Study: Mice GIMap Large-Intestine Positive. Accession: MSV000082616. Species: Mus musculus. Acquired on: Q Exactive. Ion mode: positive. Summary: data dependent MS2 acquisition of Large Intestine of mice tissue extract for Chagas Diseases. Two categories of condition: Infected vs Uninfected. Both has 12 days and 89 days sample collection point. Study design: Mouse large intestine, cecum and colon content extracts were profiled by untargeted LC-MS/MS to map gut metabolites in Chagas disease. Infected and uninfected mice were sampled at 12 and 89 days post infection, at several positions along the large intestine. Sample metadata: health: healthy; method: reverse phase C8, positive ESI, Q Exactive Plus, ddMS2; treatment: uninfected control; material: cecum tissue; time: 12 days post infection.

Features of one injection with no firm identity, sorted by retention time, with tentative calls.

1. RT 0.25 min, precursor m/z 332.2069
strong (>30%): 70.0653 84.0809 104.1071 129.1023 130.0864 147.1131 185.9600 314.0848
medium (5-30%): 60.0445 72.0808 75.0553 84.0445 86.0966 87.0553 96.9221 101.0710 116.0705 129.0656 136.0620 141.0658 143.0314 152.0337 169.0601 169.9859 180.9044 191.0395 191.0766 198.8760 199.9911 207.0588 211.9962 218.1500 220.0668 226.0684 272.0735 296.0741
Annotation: Fragments with one fitting formula: 147.1131 C6H15N2O2+, 141.0658 C6H9N2O2+, 136.0620 C5H6N5+, 130.0864 C6H12NO2+, 129.1023 C6H13N2O+, 129.0656 C5H9N2O2+, 116.0705 C5H10NO2+, 104.1071 C5H14NO+, 101.0710 C4H9N2O+, 87.0553 C3H7N2O+, 86.0966 C5H12N+, 84.0809 C5H10N+, 84.0445 C4H6NO+, 75.0553 C2H7N2O+, 72.0808 C4H10N+, 70.0653 C4H8N+, 60.0445 C2H6NO+. Often a marker: 136.0620 (protonated adenine), 104.1071 (choline), 84.0809 (lysine or pipecolate immonium); isomers are possible. No confident formula. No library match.

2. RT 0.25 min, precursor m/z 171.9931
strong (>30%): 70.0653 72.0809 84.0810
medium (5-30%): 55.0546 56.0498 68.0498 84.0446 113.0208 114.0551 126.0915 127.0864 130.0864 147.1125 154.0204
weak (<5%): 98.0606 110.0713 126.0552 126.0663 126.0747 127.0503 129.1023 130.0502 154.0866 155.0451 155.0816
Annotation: Probably not a sample metabolite as such: iron adduct ion, FeC4H8N2O2+. A better scan would help confirm this.

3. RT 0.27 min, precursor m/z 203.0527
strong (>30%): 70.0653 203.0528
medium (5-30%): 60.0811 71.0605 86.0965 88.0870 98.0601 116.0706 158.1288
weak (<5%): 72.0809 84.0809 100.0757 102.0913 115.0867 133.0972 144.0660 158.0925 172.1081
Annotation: Fragments with one fitting formula: 98.0601 C5H8NO+, 71.0605 C3H7N2+. No confident formula. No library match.
